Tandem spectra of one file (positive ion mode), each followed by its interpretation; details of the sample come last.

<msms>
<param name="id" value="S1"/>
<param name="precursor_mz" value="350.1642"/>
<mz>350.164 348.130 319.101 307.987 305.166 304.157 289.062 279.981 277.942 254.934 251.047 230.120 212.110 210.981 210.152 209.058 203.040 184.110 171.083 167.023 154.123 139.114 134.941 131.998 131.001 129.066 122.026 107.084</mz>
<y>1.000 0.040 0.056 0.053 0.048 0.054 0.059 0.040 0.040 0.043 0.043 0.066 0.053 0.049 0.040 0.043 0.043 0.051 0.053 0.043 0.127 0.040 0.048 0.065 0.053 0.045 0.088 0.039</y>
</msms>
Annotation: Low-mass fragments fit 154.123 C9H16NO+, 129.066 C5H9N2O2+. Elutes at 136 s.

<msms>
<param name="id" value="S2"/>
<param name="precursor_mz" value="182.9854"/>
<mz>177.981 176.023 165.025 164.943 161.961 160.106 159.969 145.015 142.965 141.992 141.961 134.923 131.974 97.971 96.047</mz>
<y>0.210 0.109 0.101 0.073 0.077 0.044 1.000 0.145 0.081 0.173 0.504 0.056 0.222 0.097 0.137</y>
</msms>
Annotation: Reads as inorganic or metal-containing ion. Elutes at 157 s.

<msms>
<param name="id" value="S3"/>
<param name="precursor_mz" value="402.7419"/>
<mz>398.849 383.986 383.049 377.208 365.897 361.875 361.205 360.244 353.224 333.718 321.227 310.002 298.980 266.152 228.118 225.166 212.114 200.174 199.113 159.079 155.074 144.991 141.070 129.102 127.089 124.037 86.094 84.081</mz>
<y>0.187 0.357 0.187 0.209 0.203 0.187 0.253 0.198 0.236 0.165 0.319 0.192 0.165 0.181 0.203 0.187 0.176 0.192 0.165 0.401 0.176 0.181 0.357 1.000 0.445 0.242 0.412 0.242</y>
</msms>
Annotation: Low-mass fragments fit 141.070 C11H9+, 129.102 C6H13N2O+, 84.081 C5H10N+. Elutes at 152 s.

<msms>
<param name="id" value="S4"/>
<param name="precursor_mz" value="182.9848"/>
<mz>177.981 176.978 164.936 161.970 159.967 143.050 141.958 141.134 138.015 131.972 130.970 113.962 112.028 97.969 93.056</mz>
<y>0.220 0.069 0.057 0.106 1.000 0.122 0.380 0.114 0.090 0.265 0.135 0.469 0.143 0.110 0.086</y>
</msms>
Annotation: Reads as inorganic or metal-containing ion. Elutes at 167 s.

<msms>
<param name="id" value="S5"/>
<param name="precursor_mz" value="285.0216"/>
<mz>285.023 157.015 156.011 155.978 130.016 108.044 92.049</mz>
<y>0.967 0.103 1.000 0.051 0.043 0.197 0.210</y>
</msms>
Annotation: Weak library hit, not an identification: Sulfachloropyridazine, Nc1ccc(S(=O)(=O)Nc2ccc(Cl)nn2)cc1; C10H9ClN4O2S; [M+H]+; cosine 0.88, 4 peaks. Elutes at 146 s.

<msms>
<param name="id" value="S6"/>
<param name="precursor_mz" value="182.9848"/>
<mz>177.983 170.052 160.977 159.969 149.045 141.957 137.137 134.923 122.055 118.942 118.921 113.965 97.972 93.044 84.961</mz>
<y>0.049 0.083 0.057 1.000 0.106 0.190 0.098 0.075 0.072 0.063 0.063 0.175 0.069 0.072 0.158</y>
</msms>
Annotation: Reads as inorganic or metal-containing ion. Elutes at 156 s.

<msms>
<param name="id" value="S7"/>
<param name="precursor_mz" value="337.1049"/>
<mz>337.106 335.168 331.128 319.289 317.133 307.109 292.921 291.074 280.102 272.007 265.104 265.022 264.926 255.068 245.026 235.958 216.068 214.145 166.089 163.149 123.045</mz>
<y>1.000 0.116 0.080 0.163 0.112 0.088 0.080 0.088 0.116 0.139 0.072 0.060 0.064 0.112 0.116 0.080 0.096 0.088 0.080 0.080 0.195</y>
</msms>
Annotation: Ion formula C18H18NaO5+; adduct and structure open. This ion alone may not settle the call. Elutes at 182 s.

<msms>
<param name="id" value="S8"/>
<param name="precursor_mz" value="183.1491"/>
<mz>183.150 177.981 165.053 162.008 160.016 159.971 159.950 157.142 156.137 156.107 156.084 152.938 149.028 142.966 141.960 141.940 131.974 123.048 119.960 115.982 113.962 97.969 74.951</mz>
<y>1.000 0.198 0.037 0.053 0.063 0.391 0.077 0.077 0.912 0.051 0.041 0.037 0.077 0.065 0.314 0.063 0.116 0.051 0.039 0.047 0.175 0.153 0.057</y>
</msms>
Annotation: Ion C10H19N2O+, likely [M+H]+ of C10H18N2O; structure open. Elutes at 182 s.

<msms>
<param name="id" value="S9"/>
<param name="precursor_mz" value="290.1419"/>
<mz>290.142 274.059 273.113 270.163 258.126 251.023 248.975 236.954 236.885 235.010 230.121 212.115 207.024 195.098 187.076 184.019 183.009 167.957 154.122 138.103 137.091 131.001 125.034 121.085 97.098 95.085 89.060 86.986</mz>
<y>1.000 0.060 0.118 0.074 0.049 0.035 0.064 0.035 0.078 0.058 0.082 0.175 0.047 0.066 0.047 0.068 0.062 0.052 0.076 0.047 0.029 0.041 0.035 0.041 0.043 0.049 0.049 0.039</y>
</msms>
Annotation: Mass differences fit C2H4O2 to 230.121. Low-mass fragments fit 138.103 C7H12N3+, 89.060 C4H9O2+. Elutes at 185 s.

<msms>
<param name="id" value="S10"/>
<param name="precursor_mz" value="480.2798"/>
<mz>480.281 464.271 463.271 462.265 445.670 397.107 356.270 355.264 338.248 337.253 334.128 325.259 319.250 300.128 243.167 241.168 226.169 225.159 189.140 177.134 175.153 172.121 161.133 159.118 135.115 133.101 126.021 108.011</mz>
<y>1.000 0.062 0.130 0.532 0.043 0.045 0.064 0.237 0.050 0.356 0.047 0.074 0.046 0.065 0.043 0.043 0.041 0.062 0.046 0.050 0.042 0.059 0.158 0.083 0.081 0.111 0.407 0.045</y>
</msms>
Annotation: Low-mass fragments fit 161.133 C12H17+, 133.101 C10H13+. Elutes at 214 s.

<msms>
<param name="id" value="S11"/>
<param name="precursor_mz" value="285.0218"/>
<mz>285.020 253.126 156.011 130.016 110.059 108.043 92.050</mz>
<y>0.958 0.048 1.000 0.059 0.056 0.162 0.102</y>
<ann>"C10H10ClN4O2S+ precursor" "" "C6H6NO2S+ (piece *S(=O)(=O)c1ccc(N)cc1)" "C4H5ClN3+ (piece *Nc1ccc(Cl)nn1)" "C6H8NO+" "C4H4N4+•" "C6H6N+ (piece *c1ccc(N)cc1)"</ann>
</msms>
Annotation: [M+H]+ of C10H9ClN4O2S, probably Sulfachloropyridazine, Nc1ccc(S(=O)(=O)Nc2ccc(Cl)nn2)cc1. Class: Benzene and substituted derivatives. Elutes at 143 s.
Chance of each structure for C10H9ClN4O2S [M+H]+: Sulfachloropyridazine, Nc1ccc(S(=O)(=O)Nc2ccc(Cl)nn2)cc1: 0.87 | Sulfaclozine, Nc1ccc(S(=O)(=O)Nc2cncc(Cl)n2)cc1: 0.04 | none of these: 0.09

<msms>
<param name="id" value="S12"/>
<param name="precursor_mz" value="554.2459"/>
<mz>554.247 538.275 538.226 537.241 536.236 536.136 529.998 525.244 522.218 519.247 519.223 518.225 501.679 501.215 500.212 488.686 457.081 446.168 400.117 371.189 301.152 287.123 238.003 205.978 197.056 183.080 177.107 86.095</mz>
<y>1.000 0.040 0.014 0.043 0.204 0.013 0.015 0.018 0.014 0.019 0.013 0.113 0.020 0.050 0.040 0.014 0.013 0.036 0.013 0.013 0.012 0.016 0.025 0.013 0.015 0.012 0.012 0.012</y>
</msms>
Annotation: Mass differences fit H2O to 536.236, 2 H2O to 518.225, 3 H2O to 500.212. Elutes at 215 s.

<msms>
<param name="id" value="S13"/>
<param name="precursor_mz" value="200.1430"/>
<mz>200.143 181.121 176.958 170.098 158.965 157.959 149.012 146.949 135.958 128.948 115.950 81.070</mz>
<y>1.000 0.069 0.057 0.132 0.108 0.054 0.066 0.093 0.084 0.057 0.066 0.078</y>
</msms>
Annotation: Tentative composition C14H18N+. A better scan would help confirm this. Elutes at 173 s.

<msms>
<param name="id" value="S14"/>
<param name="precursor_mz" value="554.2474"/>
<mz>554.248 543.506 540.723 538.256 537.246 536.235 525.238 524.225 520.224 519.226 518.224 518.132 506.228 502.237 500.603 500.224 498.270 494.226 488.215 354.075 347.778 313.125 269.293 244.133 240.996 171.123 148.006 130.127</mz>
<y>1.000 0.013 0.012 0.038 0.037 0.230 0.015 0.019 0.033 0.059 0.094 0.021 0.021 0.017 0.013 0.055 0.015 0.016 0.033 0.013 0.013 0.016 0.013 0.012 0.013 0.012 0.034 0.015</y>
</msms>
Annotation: Formula candidates: C27H37N3NaO8+, score 0.51. Top candidate: [M+Na]+ of C27H37N3O8. Under C27H37N3NaO8+: assigned ions: 536.235 C27H35N3NaO7+, 500.224 C25H35NNaO8+, 494.226 C25H33N3NaO6+, 313.125 C13H22NaO7+, 244.133 C15H18NO2+. Mass differences fit H2O to 536.235, 2 H2O to 518.224. Elutes at 213 s.

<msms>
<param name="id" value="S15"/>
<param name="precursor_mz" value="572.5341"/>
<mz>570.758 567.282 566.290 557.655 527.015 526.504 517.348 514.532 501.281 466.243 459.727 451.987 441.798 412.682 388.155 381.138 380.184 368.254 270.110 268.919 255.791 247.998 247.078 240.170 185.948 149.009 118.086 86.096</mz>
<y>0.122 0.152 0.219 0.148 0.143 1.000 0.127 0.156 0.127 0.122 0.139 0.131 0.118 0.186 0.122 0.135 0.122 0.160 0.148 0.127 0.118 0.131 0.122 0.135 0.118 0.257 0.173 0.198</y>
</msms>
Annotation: Low-mass fragments fit 118.086 C5H12NO2+, 86.096 C5H12N+. Elutes at 160 s.

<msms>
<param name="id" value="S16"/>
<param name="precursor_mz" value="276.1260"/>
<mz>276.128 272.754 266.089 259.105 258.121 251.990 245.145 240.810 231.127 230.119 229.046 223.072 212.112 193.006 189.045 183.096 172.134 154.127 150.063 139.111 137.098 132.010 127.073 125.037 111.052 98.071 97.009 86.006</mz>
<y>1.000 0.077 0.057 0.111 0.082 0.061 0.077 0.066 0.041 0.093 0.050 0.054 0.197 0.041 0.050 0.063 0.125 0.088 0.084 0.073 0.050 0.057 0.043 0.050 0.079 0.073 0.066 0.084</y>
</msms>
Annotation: Mass differences fit CH2O2 to 230.119. Low-mass fragments fit 98.071 C4H8N3+. Elutes at 142 s.

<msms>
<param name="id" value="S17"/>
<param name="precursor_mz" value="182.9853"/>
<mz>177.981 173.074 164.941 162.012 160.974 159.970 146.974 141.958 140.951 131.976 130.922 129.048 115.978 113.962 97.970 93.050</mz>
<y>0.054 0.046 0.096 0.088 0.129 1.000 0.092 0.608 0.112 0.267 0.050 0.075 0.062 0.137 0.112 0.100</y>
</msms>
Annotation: Reads as inorganic or metal-containing ion. Elutes at 158 s.

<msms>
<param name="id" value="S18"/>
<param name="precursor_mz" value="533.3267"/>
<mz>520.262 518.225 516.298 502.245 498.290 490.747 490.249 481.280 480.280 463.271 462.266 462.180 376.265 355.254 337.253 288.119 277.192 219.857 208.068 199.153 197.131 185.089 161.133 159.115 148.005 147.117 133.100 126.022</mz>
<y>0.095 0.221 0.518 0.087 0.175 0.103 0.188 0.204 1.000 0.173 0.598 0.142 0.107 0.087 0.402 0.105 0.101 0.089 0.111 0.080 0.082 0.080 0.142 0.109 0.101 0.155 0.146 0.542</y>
<ann>"" "" "C26H46NO7S+" "" "C26H44NO6S+" "" "" "" "" "" "C26H40NO4S+" "" "" "" "" "C13H20O7+•" "" "" "" "" "" "" "C12H17+" "" "" "C11H15+" "C10H13+" "C2H8NO3S+"</ann>
</msms>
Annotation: Ion formula C26H49N2O7S+; adduct and structure open. Class: Steroids and steroid derivatives. Elutes at 214 s.

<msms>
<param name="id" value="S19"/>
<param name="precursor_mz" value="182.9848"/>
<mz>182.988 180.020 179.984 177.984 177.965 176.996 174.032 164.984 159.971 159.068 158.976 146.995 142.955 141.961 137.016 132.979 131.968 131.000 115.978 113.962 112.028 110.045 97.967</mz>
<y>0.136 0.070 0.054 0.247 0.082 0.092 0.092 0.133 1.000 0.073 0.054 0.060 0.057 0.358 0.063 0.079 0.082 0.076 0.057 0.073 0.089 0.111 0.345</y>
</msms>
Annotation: Reads as inorganic or metal-containing ion. Elutes at 169 s.

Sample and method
Sample origin: Mus musculus
MS platform: maXis
Preparation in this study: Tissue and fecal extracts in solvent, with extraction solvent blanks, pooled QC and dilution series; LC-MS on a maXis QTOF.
Treatment: control with PIC
Material: small intestine
Data set: CalTech murine model autism study
